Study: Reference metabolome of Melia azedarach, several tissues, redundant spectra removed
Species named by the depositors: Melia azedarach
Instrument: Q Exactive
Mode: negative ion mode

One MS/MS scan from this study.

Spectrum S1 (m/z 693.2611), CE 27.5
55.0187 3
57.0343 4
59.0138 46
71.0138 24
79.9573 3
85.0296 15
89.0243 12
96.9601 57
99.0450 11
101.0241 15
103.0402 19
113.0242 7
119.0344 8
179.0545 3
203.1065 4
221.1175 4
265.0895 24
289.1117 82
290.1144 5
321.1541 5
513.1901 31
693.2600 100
Small ions: 103.0402 C4H7O3-, 99.0450 C5H7O2-, 89.0243 C3H5O3-, 85.0296 C4H5O2-, 71.0138 C3H3O2-, 59.0138 C2H3O2-, 57.0343 C3H5O-.
